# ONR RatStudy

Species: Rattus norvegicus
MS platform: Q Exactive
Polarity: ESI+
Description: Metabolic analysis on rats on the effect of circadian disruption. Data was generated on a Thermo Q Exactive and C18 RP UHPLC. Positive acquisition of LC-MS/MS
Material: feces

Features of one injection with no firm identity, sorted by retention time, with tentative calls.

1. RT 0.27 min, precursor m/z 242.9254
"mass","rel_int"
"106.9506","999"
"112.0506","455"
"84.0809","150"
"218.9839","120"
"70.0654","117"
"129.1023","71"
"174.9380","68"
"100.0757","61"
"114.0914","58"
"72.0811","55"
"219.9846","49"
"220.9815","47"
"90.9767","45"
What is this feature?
Reads as inorganic or metal-containing ion.

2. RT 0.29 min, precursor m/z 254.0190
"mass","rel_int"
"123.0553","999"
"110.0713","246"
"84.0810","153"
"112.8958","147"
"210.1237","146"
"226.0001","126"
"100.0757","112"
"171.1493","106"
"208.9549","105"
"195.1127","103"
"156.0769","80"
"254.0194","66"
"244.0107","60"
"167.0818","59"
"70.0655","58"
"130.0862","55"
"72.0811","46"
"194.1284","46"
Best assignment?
No confident formula. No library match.

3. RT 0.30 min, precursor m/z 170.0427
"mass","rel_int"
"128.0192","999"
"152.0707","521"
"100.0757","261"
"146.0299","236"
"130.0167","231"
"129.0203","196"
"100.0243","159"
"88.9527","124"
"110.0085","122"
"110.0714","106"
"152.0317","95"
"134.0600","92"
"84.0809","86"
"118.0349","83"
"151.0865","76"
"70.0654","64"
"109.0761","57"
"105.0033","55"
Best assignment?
Best ion formula, uncertain: C5H9NNaO4+. The call may need more than this one scan. Much of the strong signal is not assigned to this ion.

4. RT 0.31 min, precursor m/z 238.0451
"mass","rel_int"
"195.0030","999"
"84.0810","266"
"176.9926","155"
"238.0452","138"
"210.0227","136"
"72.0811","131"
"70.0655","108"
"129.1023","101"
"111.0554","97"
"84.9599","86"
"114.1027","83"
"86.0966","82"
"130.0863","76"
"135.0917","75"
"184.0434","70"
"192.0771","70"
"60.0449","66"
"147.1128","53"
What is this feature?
Tentatively glycerol-3-phosphoethanolamine, NCCOP(=O)(O)OCC(O)CO (C5H14NO6P, [M+Na]+).
Peaks:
- 238.0452: C5H14NNaO6P+ (precursor)
- 195.0030: C3H9NaO6P+
- 176.9926: C3H7NaO5P+
- 86.0966: C5H12N+
- 84.0810: C5H10N+
- 72.0811: C4H10N+
- 70.0655: C4H8N+
- 60.0449: C2H6NO+
Candidates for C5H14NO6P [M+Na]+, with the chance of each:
- glycerol-3-phosphoethanolamine, NCCOP(=O)(O)OCC(O)CO 0.52
- something else 0.48

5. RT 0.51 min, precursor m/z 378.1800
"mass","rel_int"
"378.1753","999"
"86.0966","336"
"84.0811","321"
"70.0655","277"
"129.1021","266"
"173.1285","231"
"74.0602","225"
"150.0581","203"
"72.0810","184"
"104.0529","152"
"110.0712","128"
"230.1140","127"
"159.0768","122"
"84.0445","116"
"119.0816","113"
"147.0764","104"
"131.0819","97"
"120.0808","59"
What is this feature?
Fragments with one fitting formula: 147.0764 C5H11N2O3+, 120.0808 C8H10N+, 86.0966 C5H12N+, 84.0811 C5H10N+, 84.0445 C4H6NO+, 74.0602 C3H8NO+, 72.0810 C4H10N+, 70.0655 C4H8N+. Possible markers: 120.0808 (phenylalanine immonium), 86.0966 (leucine or isoleucine immonium), 84.0811 (lysine or pipecolate immonium). No confident formula. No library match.

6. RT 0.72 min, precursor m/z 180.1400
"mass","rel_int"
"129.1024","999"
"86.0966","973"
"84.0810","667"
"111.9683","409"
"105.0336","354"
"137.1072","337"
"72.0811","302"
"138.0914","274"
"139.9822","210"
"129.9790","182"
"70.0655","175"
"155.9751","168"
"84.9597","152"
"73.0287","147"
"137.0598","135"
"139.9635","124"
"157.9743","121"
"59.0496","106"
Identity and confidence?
Fragments with one fitting formula: 86.0966 C5H12N+, 84.0810 C5H10N+, 72.0811 C4H10N+, 70.0655 C4H8N+, 59.0496 C3H7O+. Possible markers: 86.0966 (leucine or isoleucine immonium), 84.0810 (lysine or pipecolate immonium), 70.0655 (proline immonium). No confident formula. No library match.

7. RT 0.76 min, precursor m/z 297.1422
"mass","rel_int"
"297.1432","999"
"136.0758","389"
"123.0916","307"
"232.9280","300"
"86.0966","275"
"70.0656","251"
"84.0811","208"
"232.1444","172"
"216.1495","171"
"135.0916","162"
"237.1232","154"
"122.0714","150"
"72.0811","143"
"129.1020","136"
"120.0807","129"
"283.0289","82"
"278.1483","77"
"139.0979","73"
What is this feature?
Fragments with one fitting formula: 135.0916 C8H11N2+, 123.0916 C7H11N2+, 120.0807 C8H10N+, 86.0966 C5H12N+, 84.0811 C5H10N+, 72.0811 C4H10N+, 70.0656 C4H8N+. Possible markers: 120.0807 (phenylalanine immonium), 86.0966 (leucine or isoleucine immonium), 84.0811 (lysine or pipecolate immonium). No confident formula. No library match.

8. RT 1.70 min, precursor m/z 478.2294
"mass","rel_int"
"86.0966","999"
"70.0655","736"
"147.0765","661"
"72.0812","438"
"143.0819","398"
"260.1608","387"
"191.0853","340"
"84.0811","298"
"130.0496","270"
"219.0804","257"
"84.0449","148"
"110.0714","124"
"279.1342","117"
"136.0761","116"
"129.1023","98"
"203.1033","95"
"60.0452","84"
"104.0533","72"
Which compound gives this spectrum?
Ion C19H36N5O7S+, likely [M+H]+ of C19H35N5O7S; structure open. This scan alone may not settle the call.
Peaks:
- 279.1342: C14H19N2O4+
- 260.1608: C11H22N3O4+
- 203.1033: C8H15N2O4+
- 147.0765: C5H11N2O3+
- 143.0819: C6H11N2O2+
- 136.0761: C8H10NO+
- 130.0496: C5H8NO3+
- 129.1023: C6H13N2O+
- 110.0714: C5H8N3+
- 104.0533: C4H10NS+
- 86.0966: C5H12N+
- 84.0811: C5H10N+
- 84.0449: C4H6NO+
- 72.0812: C4H10N+
- 70.0655: C4H8N+
- 60.0452: C2H6NO+

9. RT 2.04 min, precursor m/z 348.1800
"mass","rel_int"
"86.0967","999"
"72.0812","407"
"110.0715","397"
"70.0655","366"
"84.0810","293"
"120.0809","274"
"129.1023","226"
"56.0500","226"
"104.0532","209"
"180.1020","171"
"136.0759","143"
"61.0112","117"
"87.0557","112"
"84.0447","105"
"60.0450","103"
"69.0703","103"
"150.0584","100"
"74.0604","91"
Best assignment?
Best ion formula, uncertain: C19H26NO5+.
Peaks:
- 180.1020: C10H14NO2+
- 136.0759: C8H10NO+
- 120.0809: C8H10N+
- 86.0967: C5H12N+
- 84.0810: C5H10N+
- 84.0447: C4H6NO+
- 74.0604: C3H8NO+
- 72.0812: C4H10N+
- 70.0655: C4H8N+
- 69.0703: C5H9+
- 60.0450: C2H6NO+
- 56.0500: C3H6N+

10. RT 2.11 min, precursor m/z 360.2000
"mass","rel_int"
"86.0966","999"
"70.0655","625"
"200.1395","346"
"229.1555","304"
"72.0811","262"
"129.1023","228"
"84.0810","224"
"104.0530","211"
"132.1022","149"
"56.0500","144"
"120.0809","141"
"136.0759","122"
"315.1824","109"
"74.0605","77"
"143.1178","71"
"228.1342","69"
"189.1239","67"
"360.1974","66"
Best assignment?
Fragments with one fitting formula: 120.0809 C8H10N+, 86.0966 C5H12N+, 84.0810 C5H10N+, 74.0605 C3H8NO+, 72.0811 C4H10N+, 70.0655 C4H8N+, 56.0500 C3H6N+. Possible markers: 86.0966 (leucine or isoleucine immonium), 84.0810 (lysine or pipecolate immonium), 70.0655 (proline immonium). No confident formula. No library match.

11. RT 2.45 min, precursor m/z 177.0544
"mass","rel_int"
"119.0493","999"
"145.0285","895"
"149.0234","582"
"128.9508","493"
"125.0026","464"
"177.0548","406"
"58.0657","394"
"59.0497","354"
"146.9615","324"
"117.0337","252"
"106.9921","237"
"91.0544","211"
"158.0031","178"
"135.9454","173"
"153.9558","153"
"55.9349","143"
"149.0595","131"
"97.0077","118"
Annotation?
Best ion formula, uncertain: C10H9O3+.

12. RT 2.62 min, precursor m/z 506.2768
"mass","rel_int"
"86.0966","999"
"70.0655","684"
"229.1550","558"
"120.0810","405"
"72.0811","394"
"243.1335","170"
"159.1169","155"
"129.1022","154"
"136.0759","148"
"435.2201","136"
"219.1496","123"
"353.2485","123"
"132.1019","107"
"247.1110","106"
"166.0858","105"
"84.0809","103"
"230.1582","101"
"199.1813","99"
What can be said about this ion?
Fragments with one fitting formula: 159.1169 C12H15+, 120.0810 C8H10N+, 86.0966 C5H12N+, 84.0809 C5H10N+, 72.0811 C4H10N+, 70.0655 C4H8N+. Possible markers: 120.0810 (phenylalanine immonium), 86.0966 (leucine or isoleucine immonium), 70.0655 (proline immonium). No confident formula. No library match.

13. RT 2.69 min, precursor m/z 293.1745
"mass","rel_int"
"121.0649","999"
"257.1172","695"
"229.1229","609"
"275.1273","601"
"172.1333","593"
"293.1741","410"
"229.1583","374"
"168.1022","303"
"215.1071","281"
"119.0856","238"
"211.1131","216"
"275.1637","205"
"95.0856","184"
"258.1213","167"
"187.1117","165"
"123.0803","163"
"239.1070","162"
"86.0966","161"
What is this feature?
Neutral losses: H2O to 275.1637, CH2O2 + H2O to 229.1583. Fragments with one fitting formula: 119.0856 C9H11+, 95.0856 C7H11+, 86.0966 C5H12N+. Possible markers: 86.0966 (leucine or isoleucine immonium). No confident formula. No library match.

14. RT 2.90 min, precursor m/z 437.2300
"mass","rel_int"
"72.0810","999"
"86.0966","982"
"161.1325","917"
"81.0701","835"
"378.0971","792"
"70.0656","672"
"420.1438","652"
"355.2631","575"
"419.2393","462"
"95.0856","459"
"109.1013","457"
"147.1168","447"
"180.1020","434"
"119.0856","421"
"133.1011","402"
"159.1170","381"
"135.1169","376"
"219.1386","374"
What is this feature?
Fragments with one fitting formula: 161.1325 C12H17+, 159.1170 C12H15+, 147.1168 C11H15+, 135.1169 C10H15+, 133.1011 C10H13+, 119.0856 C9H11+, 109.1013 C8H13+, 95.0856 C7H11+, 86.0966 C5H12N+, 81.0701 C6H9+, 72.0810 C4H10N+, 70.0656 C4H8N+. Possible markers: 86.0966 (leucine or isoleucine immonium), 70.0656 (proline immonium). No confident formula. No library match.

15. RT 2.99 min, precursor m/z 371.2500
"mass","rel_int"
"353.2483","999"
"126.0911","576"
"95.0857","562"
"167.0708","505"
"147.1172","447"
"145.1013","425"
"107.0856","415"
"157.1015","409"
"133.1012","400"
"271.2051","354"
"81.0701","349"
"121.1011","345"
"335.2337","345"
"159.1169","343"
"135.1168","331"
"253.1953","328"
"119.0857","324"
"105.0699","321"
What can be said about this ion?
Fragments with one fitting formula: 159.1169 C12H15+, 157.1015 C12H13+, 147.1172 C11H15+, 145.1013 C11H13+, 135.1168 C10H15+, 133.1012 C10H13+, 121.1011 C9H13+, 119.0857 C9H11+, 107.0856 C8H11+, 105.0699 C8H9+, 95.0857 C7H11+, 81.0701 C6H9+. No confident formula. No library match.

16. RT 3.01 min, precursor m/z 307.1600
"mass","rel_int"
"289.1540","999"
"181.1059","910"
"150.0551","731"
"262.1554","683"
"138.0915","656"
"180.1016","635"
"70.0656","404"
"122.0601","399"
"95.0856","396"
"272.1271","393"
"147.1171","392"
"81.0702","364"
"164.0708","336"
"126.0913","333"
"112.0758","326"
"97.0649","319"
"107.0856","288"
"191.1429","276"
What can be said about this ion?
Fragments with one fitting formula: 107.0856 C8H11+, 95.0856 C7H11+, 81.0702 C6H9+, 70.0656 C4H8N+. Possible markers: 70.0656 (proline immonium). No confident formula. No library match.

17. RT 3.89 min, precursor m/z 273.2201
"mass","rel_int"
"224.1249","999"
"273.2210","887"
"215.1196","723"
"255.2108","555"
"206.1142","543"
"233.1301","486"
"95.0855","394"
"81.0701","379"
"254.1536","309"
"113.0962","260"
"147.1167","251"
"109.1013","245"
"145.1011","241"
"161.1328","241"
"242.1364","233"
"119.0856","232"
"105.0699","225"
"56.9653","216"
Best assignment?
Composition C19H29O+; not identified further.
Peaks:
- 273.2210: C19H29O+ (precursor)
- 255.2108: C19H27+
- 161.1328: C12H17+
- 147.1167: C11H15+
- 145.1011: C11H13+
- 119.0856: C9H11+
- 113.0962: C7H13O+
- 109.1013: C8H13+
- 105.0699: C8H9+
- 95.0855: C7H11+
- 81.0701: C6H9+

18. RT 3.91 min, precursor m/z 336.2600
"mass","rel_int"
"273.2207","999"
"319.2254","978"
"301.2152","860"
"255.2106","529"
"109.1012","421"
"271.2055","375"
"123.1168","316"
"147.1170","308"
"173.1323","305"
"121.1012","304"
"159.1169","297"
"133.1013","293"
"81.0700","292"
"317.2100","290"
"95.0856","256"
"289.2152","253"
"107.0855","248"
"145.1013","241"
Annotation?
Fragments with one fitting formula: 133.1013 C10H13+, 123.1168 C9H15+, 121.1012 C9H13+, 109.1012 C8H13+, 107.0855 C8H11+, 95.0856 C7H11+, 81.0700 C6H9+. No confident formula. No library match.

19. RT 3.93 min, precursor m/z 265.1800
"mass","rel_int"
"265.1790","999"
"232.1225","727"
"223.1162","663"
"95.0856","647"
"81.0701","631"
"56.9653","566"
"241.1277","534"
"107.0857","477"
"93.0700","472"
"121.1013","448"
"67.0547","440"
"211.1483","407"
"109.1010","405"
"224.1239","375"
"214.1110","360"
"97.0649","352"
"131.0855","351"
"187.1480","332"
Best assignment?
Composition C16H25O3+; not identified further.
Peaks:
- 265.1790: C16H25O3+ (precursor)
- 211.1483: C16H19+
- 187.1480: C14H19+
- 131.0855: C10H11+
- 121.1013: C9H13+
- 109.1010: C8H13+
- 107.0857: C8H11+
- 97.0649: C6H9O+
- 95.0856: C7H11+
- 93.0700: C7H9+
- 81.0701: C6H9+
- 67.0547: C5H7+

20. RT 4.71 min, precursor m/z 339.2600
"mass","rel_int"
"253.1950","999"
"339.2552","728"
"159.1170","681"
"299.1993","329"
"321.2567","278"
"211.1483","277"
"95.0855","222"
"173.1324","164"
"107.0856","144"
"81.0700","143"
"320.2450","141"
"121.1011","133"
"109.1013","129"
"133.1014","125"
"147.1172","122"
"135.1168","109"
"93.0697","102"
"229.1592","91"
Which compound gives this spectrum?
Fragments with one fitting formula: 135.1168 C10H15+, 133.1014 C10H13+, 121.1011 C9H13+, 109.1013 C8H13+, 107.0856 C8H11+, 95.0855 C7H11+, 93.0697 C7H9+, 81.0700 C6H9+. No confident formula. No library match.

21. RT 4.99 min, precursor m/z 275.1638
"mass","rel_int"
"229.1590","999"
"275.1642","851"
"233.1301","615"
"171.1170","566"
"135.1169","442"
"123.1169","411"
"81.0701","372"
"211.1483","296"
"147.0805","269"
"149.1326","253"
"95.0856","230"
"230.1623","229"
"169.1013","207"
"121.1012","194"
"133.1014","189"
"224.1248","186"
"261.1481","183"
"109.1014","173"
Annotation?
Tentatively Podocarpic acid, CC1(C(=O)O)CCCC2(C)c3cc(O)ccc3CCC12 (C17H22O3, [M+H]+).
Peaks:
- 275.1642: C17H23O3+ (precursor)
- 261.1481: C16H21O3+
- 229.1590: C16H21O+
- 211.1483: C16H19+
- 171.1170: C13H15+
- 169.1013: C13H13+
- 149.1326: C11H17+
- 147.0805: C10H11O+
- 135.1169: C10H15+
- 133.1014: C10H13+
- 123.1169: C9H15+
- 121.1012: C9H13+
- 109.1014: C8H13+
- 95.0856: C7H11+
- 81.0701: C6H9+
Candidates, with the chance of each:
- Podocarpic acid, CC1(C(=O)O)CCCC2(C)c3cc(O)ccc3CCC12 as [M+H]+ 0.62
- 13-Hydroxy-8,11,13-podocarpatrien-18-oic acid, CC1(C(=O)O)CCCC2(C)c3ccc(O)cc3CCC12 as [M+H]+ 0.06
- CC12CCCC3(OC1=O)C2CC=C1CC(=O)CCC13C as [M+H]+ 0.04
- CC1(C(=O)O)CCCC2(C)C3CCC(=O)C=C3C(O)CC12 as [M+H-H2O]+ 0.04
- something else 0.24

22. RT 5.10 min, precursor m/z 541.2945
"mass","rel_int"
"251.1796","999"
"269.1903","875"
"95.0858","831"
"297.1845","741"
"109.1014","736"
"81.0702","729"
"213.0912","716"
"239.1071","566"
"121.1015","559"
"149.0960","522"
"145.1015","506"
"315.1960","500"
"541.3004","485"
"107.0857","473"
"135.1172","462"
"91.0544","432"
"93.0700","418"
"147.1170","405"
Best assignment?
Formula candidates: C35H41O5+ (score 0.52, explains 100%). Under C35H41O5+: fragment formulas: 315.1960 C20H27O3+, 297.1845 C20H25O2+, 269.1903 C19H25O+, 251.1796 C19H23+, 239.1071 C16H15O2+, 213.0912 C14H13O2+, 149.0960 C10H13O+, 147.1170 C11H15+, 145.1015 C11H13+, 135.1172 C10H15+, 121.1015 C9H13+, 109.1014 C8H13+, 107.0857 C8H11+, 95.0858 C7H11+, 93.0700 C7H9+, 91.0544 C7H7+, 81.0702 C6H9+. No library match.

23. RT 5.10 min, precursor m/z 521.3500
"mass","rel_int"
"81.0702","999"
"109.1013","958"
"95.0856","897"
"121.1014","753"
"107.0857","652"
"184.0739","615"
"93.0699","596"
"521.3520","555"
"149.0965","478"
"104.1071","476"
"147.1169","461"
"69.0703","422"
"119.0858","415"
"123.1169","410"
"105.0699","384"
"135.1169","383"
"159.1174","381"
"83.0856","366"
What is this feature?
Fragments with one fitting formula: 159.1174 C12H15+, 149.0965 C10H13O+, 147.1169 C11H15+, 135.1169 C10H15+, 123.1169 C9H15+, 121.1014 C9H13+, 119.0858 C9H11+, 109.1013 C8H13+, 107.0857 C8H11+, 105.0699 C8H9+, 104.1071 C5H14NO+, 95.0856 C7H11+, 93.0699 C7H9+, 83.0856 C6H11+, 81.0702 C6H9+, 69.0703 C5H9+. Possible markers: 104.1071 (choline). No confident formula. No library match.

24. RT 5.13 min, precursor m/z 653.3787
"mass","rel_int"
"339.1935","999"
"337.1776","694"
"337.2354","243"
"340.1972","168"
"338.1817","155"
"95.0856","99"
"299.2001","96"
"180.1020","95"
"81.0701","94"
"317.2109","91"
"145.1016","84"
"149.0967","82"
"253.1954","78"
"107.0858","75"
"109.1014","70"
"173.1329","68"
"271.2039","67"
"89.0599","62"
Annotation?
Fragments with one fitting formula: 173.1329 C13H17+, 149.0967 C10H13O+, 145.1016 C11H13+, 109.1014 C8H13+, 107.0858 C8H11+, 95.0856 C7H11+, 89.0599 C4H9O2+, 81.0701 C6H9+. No confident formula. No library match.

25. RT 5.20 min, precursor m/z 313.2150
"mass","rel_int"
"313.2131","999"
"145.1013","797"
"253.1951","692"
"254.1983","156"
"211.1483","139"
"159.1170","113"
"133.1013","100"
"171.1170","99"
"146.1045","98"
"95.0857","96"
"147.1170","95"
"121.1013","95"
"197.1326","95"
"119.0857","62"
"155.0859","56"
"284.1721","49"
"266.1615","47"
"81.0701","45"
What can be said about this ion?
Neutral losses: C2H4O2 to 253.1951. Fragments with one fitting formula: 171.1170 C13H15+, 159.1170 C12H15+, 155.0859 C12H11+, 147.1170 C11H15+, 145.1013 C11H13+, 133.1013 C10H13+, 121.1013 C9H13+, 119.0857 C9H11+, 95.0857 C7H11+, 81.0701 C6H9+. Formula candidates: C21H29O2+ (score 0.27, explains 83%). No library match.
